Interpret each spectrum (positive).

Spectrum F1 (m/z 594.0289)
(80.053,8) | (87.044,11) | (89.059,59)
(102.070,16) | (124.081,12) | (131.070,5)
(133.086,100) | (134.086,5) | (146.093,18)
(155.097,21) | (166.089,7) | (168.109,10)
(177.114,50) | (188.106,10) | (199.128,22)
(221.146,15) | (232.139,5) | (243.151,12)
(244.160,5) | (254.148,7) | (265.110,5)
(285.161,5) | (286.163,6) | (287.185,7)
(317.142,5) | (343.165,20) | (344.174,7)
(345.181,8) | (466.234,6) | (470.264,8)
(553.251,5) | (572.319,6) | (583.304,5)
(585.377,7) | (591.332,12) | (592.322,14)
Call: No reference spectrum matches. No formula scored well. Low-mass fragments fit 133.086 C6H13O3+, 131.070 C6H11O3+, 89.059 C4H9O2+, 87.044 C4H7O2+. Possible markers: 133.086 (polyethylene glycol unit), 89.059 (polyethylene glycol unit). Elutes at 4.1 min.

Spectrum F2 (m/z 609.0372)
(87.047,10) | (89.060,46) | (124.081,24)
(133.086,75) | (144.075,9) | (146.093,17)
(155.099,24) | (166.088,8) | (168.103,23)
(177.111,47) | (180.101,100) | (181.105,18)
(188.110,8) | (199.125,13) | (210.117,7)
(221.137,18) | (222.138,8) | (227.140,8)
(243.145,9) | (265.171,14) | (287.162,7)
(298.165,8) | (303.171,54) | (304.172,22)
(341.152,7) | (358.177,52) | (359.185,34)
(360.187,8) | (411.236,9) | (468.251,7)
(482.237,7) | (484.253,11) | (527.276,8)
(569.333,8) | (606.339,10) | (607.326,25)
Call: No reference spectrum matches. No formula scored well. Low-mass fragments fit 133.086 C6H13O3+. Possible markers: 133.086 (polyethylene glycol unit). Elutes at 4.1 min.

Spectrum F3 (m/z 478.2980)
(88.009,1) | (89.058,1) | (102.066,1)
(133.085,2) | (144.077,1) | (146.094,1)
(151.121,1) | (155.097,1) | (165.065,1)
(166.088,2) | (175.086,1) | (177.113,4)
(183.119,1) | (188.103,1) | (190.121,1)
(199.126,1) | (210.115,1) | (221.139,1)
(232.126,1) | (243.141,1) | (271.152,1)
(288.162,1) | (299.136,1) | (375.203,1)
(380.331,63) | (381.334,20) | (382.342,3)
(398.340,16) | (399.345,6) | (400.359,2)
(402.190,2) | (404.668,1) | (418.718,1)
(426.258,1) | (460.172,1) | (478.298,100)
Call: Ion formula probably C27H44NO4S+. Likely class: Steroids and steroid derivatives. Elutes at 4.1 min.
Peak formulas, by exact mass: 380.331 C27H42N+ (H2O4S lost); 398.340 C27H44NO+ (SO3 lost); 478.298 C27H44NO4S+ precursor

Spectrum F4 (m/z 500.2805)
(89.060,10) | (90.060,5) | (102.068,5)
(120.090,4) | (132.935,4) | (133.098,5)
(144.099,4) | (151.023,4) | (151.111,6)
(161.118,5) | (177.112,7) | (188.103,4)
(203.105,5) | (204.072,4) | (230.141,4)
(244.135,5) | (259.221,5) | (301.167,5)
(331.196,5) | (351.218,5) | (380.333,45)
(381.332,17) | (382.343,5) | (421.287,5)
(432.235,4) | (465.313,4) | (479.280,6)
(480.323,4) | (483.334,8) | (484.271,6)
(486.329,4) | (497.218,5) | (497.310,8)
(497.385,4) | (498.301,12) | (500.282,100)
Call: Ion formula probably C27H43NNaO4S+. Another ion of the same compound would help confirm this. Elutes at 4.1 min.

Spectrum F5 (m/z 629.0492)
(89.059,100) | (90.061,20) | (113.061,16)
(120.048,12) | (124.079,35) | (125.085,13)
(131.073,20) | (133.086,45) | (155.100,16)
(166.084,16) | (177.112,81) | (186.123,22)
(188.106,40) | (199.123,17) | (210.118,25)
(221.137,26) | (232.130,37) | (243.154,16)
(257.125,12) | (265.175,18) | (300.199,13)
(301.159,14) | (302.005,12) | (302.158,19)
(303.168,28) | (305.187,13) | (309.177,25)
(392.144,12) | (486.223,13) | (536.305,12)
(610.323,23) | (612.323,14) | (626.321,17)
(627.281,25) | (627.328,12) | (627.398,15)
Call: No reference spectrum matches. No formula scored well. Low-mass fragments fit 133.086 C6H13O3+, 89.059 C4H9O2+. Possible markers: 133.086 (polyethylene glycol unit), 89.059 (polyethylene glycol unit). Elutes at 4.1 min.

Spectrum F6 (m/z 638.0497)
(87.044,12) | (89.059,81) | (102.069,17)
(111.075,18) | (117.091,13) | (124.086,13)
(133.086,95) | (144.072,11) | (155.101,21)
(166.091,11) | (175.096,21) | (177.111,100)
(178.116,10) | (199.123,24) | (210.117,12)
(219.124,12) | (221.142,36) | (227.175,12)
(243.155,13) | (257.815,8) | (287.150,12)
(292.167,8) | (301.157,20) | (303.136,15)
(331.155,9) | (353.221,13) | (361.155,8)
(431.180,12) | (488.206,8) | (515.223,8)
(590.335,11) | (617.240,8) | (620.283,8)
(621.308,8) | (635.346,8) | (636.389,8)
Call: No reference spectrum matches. No formula scored well. Low-mass fragments fit 124.086 C6H10N3+, 117.091 C6H13O2+, 89.059 C4H9O2+, 87.044 C4H7O2+. Possible markers: 89.059 (polyethylene glycol unit). Elutes at 4.1 min.

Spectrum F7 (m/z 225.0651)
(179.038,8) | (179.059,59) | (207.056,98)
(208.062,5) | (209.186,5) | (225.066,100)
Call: [M+H]+ of C13H8N2O2; best candidate, uncertain: phenazine-1-carboxylic acid, O=C(O)c1cccc2nc3ccccc3nc12. This scan alone may not settle the call. Elutes at 4.1 min.
Structure candidates for C13H8N2O2 [M+H]+, most likely first: phenazine-1-carboxylic acid, O=C(O)c1cccc2nc3ccccc3nc12, p=0.65; something else, p=0.35
Peak formulas, by exact mass: 179.059 C12H7N2+ (CH2O2 lost); 207.056 C13H7N2O+ (H2O lost); 225.066 C13H9N2O2+ precursor

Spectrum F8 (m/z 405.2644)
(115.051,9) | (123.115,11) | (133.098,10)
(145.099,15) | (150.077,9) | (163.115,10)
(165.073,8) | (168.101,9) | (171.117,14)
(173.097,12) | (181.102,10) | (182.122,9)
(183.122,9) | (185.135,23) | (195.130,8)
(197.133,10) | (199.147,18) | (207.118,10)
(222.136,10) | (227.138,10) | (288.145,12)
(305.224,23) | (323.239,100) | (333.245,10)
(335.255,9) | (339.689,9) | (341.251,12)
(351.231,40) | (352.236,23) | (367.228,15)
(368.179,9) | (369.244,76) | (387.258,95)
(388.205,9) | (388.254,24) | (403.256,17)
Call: The ion is C24H37O5+. Elutes at 4.1 min.

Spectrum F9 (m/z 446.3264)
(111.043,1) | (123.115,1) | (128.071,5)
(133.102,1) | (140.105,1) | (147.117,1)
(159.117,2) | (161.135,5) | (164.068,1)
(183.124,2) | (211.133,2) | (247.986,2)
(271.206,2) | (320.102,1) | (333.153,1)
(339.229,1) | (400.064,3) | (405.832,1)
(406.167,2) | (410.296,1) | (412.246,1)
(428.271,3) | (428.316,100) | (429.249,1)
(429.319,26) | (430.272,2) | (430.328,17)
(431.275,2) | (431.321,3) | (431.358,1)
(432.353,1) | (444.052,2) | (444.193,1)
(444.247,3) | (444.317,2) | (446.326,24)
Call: The ion is C27H44NO4+. This scan alone may not settle the call. Elutes at 4.2 min.
Peak formulas, by exact mass: 128.071 C6H10NO2+; 428.316 C27H42NO3+ (H2O lost); 446.326 C27H44NO4+ precursor

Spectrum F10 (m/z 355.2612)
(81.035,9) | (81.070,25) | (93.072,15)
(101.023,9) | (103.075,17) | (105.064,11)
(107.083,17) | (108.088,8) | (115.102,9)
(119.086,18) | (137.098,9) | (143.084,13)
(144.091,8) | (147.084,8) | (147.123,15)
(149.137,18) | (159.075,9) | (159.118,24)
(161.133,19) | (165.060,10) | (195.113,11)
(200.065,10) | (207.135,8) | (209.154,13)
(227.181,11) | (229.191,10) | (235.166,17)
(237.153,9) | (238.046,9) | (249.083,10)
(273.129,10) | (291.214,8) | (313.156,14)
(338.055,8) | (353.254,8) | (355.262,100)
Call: Ion formula probably C22H36NaO2+. Elutes at 4.2 min.

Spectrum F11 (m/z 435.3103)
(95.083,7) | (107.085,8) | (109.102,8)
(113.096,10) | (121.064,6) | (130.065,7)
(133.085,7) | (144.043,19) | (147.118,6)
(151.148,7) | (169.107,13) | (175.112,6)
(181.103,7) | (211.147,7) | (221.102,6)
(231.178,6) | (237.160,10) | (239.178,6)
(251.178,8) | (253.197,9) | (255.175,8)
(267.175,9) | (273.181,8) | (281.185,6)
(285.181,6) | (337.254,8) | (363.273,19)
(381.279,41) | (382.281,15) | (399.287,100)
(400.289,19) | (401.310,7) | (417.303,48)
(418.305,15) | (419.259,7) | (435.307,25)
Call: The ion is C26H43O5+. Elutes at 4.2 min.

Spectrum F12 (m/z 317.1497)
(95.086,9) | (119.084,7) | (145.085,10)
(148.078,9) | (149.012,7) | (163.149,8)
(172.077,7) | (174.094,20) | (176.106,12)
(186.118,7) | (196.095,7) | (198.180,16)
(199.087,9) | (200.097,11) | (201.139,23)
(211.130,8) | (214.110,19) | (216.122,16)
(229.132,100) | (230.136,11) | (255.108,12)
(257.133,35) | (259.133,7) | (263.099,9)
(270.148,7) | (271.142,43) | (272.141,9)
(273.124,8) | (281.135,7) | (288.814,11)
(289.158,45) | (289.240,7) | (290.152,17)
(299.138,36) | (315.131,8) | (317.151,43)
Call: Ion C17H21N2O4+, likely [M+H]+ of C17H20N2O4; structure open. Elutes at 4.2 min.

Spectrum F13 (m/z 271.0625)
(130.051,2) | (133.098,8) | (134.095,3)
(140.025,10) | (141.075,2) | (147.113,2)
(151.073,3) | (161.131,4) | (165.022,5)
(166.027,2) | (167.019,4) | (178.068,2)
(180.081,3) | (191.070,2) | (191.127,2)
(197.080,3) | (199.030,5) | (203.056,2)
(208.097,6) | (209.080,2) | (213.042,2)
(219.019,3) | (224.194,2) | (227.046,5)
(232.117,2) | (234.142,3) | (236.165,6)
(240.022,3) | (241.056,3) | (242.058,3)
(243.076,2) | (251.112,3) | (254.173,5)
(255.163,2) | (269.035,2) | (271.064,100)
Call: Ion formula probably C15H12ClN2O+. This scan alone may not settle the call. Elutes at 4.2 min.

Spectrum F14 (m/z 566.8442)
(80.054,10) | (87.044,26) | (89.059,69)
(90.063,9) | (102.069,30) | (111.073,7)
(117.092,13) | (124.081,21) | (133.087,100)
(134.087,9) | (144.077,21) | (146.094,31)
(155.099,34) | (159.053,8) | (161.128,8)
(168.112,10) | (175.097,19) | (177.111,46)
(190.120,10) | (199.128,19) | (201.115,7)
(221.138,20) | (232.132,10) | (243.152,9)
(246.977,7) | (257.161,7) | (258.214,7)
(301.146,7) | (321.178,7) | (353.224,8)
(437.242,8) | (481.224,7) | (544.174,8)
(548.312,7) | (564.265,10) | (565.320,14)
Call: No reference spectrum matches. No formula scored well. Low-mass fragments fit 161.128 C7H17N2O2+, 144.077 C5H10N3O2+, 89.059 C4H9O2+, 87.044 C4H7O2+. Possible markers: 89.059 (polyethylene glycol unit). Elutes at 4.2 min.

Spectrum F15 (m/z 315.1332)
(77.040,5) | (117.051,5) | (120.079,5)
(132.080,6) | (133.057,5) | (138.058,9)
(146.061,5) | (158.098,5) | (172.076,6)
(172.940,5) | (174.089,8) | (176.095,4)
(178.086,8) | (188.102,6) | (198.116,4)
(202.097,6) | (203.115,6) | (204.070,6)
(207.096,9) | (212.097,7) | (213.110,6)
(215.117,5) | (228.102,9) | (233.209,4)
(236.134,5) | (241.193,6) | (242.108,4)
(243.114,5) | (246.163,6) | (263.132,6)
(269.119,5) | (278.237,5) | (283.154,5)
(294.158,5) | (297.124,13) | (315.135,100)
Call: Ion formula probably C17H19N2O4+. This scan alone may not settle the call. Elutes at 4.3 min.

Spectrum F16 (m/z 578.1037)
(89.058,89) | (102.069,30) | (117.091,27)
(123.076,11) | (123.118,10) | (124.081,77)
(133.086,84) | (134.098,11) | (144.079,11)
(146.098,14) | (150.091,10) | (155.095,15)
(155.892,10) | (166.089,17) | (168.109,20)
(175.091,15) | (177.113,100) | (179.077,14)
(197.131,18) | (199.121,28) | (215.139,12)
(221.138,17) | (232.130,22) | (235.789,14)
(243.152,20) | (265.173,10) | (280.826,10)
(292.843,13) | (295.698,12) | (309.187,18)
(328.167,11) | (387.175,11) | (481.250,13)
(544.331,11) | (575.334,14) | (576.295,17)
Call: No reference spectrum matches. No formula scored well. Low-mass fragments fit 150.091 C9H12NO+, 133.086 C6H13O3+, 117.091 C6H13O2+. Possible markers: 133.086 (polyethylene glycol unit). Elutes at 4.3 min.

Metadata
Species: Homo sapiens
MS platform: maXis
Study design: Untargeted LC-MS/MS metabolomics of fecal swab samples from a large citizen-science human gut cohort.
Material: feces
Clinical group: unhealthy (not otherwise specified)
Extract: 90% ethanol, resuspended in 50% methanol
Data set: AmericanGut3K dataset
MassIVE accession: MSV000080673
